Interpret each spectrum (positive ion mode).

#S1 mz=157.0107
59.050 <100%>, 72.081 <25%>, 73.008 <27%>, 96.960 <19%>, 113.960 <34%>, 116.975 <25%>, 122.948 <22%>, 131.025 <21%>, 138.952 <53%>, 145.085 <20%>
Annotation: No annotation. Elutes at 303 s.

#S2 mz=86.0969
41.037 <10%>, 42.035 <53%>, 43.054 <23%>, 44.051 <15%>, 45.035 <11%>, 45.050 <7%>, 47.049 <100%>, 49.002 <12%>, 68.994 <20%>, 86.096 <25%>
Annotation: Best ion formula, uncertain: C5H12N+. This spectrum alone may not be enough to confirm it. Some main peaks are unassigned, so the spectrum may be mixed. Elutes at 406 s.

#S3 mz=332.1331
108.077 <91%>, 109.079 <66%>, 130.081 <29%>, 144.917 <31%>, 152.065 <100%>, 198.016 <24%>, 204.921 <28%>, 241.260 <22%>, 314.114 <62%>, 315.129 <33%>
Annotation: Unassigned. Elutes at 526 s.

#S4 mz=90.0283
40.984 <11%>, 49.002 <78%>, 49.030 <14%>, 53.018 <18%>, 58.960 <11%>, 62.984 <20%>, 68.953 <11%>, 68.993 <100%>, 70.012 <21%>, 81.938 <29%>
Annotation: Unassigned. Elutes at 660 s.

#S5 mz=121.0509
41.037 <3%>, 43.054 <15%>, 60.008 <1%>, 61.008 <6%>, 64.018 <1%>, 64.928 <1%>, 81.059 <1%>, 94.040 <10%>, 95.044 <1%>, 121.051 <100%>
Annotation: Ion formula C5H5N4+; adduct and structure open. Elutes at 1066 s.

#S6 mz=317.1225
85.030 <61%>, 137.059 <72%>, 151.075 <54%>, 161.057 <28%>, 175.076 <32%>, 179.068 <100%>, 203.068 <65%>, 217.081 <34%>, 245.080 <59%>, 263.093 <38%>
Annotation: Losses from the precursor: C6H12O6 to 137.059. Elutes at 1150 s.

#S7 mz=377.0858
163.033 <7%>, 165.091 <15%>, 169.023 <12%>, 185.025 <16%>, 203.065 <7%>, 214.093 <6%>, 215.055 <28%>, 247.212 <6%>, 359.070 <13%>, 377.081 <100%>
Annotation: Tentatively Chlorogenic Acid, O=C(C=Cc1ccc(O)c(O)c1)OC1CC(O)(C(=O)O)CC(O)C1O or a related isomer (C16H18O9, [M+Na]+). Elutes at 1250 s.

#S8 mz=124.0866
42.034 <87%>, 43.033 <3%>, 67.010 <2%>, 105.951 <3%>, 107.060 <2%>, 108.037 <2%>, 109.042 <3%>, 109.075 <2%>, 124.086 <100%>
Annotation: Ion C6H10N3+, likely [M+H]+ of C6H9N3; structure open. Elutes at 1998 s.
Peak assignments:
  124.086: C6H10N3+ (precursor)
  42.034: C2H4N+ loss of C4H6N2
Ranked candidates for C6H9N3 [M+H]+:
  2,4,6-trimethyl-1,3,5-triazine, Cc1nc(C)nc(C)n1: 0.18
  not listed: 0.82

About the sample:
Organism: Fraxinus excelsior
Mass spectrometer: 6520 Q-TOF LC/MS (Agilent)
This injection: material: leaf; extract: 80% methanol; health: low susceptibility to ash dieback (tolerant); genotype: tree genotype A
Data set: MetaboLights MTBLS372 - GNPS Metabolomic profiling of Fraxinus excelsior genotypes tolerant or susceptible to ash dieback disease reveals changes in iridoid glycosides
MassIVE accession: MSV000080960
